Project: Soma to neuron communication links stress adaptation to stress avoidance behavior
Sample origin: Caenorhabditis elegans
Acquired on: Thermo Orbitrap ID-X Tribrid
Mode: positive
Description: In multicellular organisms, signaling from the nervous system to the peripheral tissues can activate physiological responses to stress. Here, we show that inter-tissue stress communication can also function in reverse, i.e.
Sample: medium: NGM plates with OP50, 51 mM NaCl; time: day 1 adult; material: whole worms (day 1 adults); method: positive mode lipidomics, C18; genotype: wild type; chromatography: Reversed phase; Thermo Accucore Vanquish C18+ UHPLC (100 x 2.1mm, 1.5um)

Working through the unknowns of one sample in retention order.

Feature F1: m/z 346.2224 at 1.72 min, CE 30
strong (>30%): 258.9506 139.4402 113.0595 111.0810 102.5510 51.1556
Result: Ion formula C17H32NO6+; adduct and structure open. Some main peaks are unassigned, so the spectrum may be mixed.

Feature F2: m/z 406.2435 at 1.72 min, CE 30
strong (>30%): 169.0855 [C9H13O3+] 167.0171 123.0801 [C8H11O+] 97.0649 [C6H9O+] 88.1119 [C5H14N+] 85.0285 [C4H5O2+]
Result: Tentative composition C19H36NO8+. This scan alone may not settle the call.

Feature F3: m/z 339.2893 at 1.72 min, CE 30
strong (>30%): 321.2815 321.2406 169.1227 [C10H17O2+ loss of C11H22O] 161.1983 153.1274 [C10H17O+ loss of C11H22O2] 151.1481 [C11H19+ loss of C10H20O3] 151.0037 149.1322 [C11H17+ loss of C10H22O3] 137.1324 [C10H17+] 135.1167 [C10H15+] 127.1118 [C8H15O+] 123.0811 [C8H11O+] 121.1012 [C9H13+] 109.1011 [C8H13+] 93.0702 [C7H9+] 83.0853 [C6H11+] 54.0014
Result: Ion formula C21H39O3+; adduct and structure open. The spectrum may be mixed.
Possible structures for C21H38O3 [M+H]+ (probability): 1-hydroxypropyl (9Z,12Z)-octadeca-9,12-dienoate, CCCCCC=CCC=CCCCCCCCC(=O)OC(O)CC (11%); 2-hydroxydodeca-3,6-dienyl nonanoate, CCCCCC=CCC=CC(O)COC(=O)CCCCCCCC (5%); COC(=O)CC(C)CCC1(C)C(C)CCC2(C)C1CCCC2(C)O (4%); none of these (80%)

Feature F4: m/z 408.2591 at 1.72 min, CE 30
strong (>30%): 196.0759 [C13H10NO+] 183.0353 136.1003 101.0592 [C5H9O2+] 99.0441 [C5H7O2+] 97.0655 [C6H9O+]
Result: Tentative composition C19H38NO8+. This ion alone may not settle the call.

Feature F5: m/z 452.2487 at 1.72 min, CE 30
strong (>30%): 317.1991 163.1337 155.0707 [C8H11O3+] 145.1227 [C8H17O2+] 119.0856 [C9H11+] 107.0708 [C4H11O3+] 89.0597 [C4H9O2+] 88.1118
medium (5-30%): 217.1082 191.0586 157.0870 123.1178 117.0969 99.0440 [C5H7O2+]
Result: Tentative composition C20H38NO10+. The spectrum may be mixed.

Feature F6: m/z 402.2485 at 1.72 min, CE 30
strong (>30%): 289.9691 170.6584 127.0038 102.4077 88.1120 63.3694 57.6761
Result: Tentative composition C20H36NO7+. This scan alone may not settle the call. Some main peaks are unassigned, so the spectrum may be mixed.

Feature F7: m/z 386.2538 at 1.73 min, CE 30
strong (>30%): 88.1122 [C5H14N+] 86.0315 85.0283 [C4H5O2+]
medium (5-30%): 173.7912 88.8963 61.0233
Result: Tentative composition C20H36NO6+. The spectrum may be mixed.

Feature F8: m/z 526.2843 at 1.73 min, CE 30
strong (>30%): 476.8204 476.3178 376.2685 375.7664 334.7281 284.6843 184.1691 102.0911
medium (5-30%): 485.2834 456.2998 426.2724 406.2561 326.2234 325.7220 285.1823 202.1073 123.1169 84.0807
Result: By mass alone: 123.1169 C9H15+, 102.0911 C5H12NO+, 84.0807 C5H10N+. No formula scored well. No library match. The spectrum may be mixed.
